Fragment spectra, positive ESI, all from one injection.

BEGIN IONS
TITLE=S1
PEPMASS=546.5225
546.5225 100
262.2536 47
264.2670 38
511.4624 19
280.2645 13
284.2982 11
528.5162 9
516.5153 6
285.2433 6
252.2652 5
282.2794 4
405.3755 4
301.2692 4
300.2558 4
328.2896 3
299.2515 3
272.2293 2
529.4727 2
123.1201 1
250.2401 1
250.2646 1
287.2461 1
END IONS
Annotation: The ion is C36H68NO2+. Retention 6.9 min.

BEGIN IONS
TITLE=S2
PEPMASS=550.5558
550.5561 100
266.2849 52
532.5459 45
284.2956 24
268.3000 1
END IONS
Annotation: C36H72NO2+; most likely C36H71NO2 as [M+H]+. No structure assigned. Estimated probability 0.77. Retention 7.5 min.
Peak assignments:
- 550.5561: C36H72NO2+ (precursor)
- 532.5459: C36H70NO+ (H2O lost)
- 284.2956: C18H38NO+
- 266.2849: C18H36N+
Ranked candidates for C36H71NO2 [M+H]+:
- N-[(E,2S,3R)-3-hydroxyoctadec-4-en-2-yl]octadecanamide, CCCCCCCCCCCCCC=CC(O)C(C)NC(=O)CCCCCCCCCCCCCCCCC: 0.06
- something else: 0.94

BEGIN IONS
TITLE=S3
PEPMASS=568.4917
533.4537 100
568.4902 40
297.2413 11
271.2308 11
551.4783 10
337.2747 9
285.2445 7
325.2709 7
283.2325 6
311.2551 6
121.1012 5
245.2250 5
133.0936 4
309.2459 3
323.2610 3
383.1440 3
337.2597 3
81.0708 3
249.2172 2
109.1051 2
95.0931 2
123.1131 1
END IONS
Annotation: The ion is C34H66NO5+. A better scan would help confirm this. Retention 6.7 min.

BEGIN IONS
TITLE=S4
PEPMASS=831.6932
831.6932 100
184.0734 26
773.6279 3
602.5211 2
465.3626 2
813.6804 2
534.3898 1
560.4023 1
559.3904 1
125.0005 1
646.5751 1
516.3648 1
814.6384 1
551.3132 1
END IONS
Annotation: Tentatively the lipid SM 42:1;O3 (C47H95N2O7P, [M+H]+). A better scan would help confirm this. Estimated probability 0.66. Retention 7.4 min.
Peak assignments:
- 831.6932: C47H96N2O7P+ (precursor)
- 534.3898: C28H57NO6P+
- 184.0734: C5H15NO4P+

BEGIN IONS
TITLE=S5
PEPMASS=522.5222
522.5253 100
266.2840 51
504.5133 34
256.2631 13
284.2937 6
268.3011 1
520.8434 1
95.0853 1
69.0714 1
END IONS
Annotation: The ion is C34H68NO2+. Estimated probability 1.00. Retention 6.9 min.
Peak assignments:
- 522.5253: C34H68NO2+ (precursor)
- 504.5133: C34H66NO+ (H2O lost)
- 284.2937: C18H38NO+
- 266.2840: C18H36N+
- 256.2631: C16H34NO+
Ranked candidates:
- N-[(E,2S,3R)-3-hydroxyoctadec-4-en-2-yl]hexadecanamide, CCCCCCCCCCCCCC=CC(O)C(C)NC(=O)CCCCCCCCCCCCCCC as [M+H]+: 0.30
- N-[(2S,3S,5S)-3,5-dihydroxyoctadecan-2-yl]hexadecanamide, CCCCCCCCCCCCCCCC(=O)NC(C)C(O)CC(O)CCCCCCCCCCCCC as [M+H-H2O]+: 0.03
- something else: 0.67

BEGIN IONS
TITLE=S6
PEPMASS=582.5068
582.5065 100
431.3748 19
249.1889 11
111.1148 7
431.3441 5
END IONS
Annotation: Best ion formula, uncertain: C35H68NO5+. Retention 6.4 min.

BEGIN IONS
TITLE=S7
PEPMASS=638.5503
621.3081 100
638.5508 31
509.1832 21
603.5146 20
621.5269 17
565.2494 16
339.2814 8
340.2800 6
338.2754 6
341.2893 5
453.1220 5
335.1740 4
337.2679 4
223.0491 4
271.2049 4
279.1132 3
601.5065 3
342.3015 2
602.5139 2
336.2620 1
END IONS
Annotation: Mass differences fit NH3 to 621.5269, H2O + NH3 to 603.5146. Retention 7.2 min.

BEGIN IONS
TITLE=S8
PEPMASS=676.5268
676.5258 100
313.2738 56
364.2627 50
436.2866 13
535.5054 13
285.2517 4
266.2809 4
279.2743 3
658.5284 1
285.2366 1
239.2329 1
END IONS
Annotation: Tentatively the lipid PE O-32:1 (C37H74NO7P, [M+H]+). Estimated probability 0.62. Retention 7.0 min.
Peak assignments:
- 676.5258: C37H75NO7P+ (precursor)
- 313.2738: C19H37O3+

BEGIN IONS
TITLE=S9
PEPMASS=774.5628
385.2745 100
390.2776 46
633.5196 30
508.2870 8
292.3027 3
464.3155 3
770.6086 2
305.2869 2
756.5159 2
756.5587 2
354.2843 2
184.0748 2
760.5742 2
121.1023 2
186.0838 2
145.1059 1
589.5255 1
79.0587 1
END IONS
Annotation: Tentatively the lipid PS O-36:2 (C42H80NO9P, [M+H]+). Estimated probability 0.64. Retention 6.6 min.

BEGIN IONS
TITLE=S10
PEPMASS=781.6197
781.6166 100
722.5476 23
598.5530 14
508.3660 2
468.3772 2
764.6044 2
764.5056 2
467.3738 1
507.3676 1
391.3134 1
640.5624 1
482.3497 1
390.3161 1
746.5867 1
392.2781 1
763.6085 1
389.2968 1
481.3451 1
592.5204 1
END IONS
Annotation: C43H87N2NaO6P+; most likely C43H87N2O6P as [M+Na]+. No structure assigned. Likely class: Sphingolipids. Estimated probability 0.91. Retention 7.0 min.
Peak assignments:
- 781.6166: C43H87N2NaO6P+ (precursor)
- 722.5476: C40H78NNaO6P+ (C3H9N lost)

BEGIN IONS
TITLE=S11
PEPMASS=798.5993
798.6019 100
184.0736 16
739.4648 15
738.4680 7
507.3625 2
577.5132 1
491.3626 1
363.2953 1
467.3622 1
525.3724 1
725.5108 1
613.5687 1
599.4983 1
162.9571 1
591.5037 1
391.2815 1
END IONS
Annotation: The ion is C45H85NO8P+. Retention 6.6 min.

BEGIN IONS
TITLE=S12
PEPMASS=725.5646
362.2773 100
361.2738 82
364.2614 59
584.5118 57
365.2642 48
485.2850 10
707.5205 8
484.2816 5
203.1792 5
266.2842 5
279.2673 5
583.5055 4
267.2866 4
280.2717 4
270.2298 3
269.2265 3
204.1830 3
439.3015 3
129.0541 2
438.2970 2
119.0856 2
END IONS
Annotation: Formula candidates: C41H77N2O8+ (score 0.10, explains 91%). Retention 6.6 min.

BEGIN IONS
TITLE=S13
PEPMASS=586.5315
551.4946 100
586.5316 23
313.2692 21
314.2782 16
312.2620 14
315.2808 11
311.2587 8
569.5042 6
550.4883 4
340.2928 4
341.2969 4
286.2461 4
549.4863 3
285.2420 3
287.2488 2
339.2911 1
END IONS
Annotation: Best ion formula, uncertain: C35H70NO5+. The selected precursor is its M+2 isotope peak. Estimated probability 0.59. Retention 7.4 min.

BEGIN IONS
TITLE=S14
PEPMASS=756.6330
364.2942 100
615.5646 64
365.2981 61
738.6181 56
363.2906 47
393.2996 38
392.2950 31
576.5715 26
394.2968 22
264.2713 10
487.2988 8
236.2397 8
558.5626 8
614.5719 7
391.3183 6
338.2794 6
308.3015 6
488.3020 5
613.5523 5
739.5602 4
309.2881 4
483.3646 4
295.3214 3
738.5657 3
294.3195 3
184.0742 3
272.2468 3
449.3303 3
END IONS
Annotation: The ion is C44H86NO8+. A better scan would help confirm this. Retention 7.3 min.

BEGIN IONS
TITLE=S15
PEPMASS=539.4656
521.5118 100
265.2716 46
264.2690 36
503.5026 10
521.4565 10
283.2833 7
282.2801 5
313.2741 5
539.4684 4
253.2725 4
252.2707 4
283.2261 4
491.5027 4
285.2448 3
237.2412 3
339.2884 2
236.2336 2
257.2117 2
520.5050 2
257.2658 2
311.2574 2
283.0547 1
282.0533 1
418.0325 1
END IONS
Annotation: Best ion formula, uncertain: C33H63O5+. Much of the strong signal is not assigned to this ion. Retention 6.8 min.

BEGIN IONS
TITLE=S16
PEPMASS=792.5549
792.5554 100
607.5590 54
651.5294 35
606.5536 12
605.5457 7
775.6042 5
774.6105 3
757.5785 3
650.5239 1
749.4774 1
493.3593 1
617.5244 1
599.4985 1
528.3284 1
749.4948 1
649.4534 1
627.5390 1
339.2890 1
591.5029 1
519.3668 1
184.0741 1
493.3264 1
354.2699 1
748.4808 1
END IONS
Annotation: Best ion formula, uncertain: C45H79NO8P+. Estimated probability 0.61. Retention 6.8 min.

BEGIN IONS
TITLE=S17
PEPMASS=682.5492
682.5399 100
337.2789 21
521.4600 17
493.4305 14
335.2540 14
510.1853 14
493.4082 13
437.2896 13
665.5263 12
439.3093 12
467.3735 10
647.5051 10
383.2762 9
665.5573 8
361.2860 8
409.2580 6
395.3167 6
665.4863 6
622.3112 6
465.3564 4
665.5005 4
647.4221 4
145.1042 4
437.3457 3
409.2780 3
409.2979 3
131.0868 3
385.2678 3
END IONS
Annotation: Mass differences fit NH3 to 665.5263. Fragments with one fitting formula: 131.0868 C10H11+. Retention 6.9 min.

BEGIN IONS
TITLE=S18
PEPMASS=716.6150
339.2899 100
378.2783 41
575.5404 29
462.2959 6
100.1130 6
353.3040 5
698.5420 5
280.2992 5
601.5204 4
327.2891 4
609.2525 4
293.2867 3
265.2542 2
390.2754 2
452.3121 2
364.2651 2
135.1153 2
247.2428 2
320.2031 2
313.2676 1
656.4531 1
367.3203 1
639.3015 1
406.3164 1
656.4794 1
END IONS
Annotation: Formula candidates: C45H82NO5+ (score 0.51, explains 80%). If C45H82NO5+: peaks explained: 601.5204 C39H69O4+, 575.5404 C38H71O3+, 378.2783 C26H36NO+, 353.3040 C22H41O3+, 339.2899 C21H39O3+, 327.2891 C20H39O3+, 280.2992 C19H38N+. Retention 7.2 min.

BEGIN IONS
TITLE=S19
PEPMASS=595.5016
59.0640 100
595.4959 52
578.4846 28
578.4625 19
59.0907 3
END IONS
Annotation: Best ion formula, uncertain: C35H67N2O5+. Retention 6.4 min.

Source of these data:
Organism: Homo sapiens
Run details: method: positive ion mode; time: 7 days; dose: 1 uM; material: white adipose tissue
Dataset: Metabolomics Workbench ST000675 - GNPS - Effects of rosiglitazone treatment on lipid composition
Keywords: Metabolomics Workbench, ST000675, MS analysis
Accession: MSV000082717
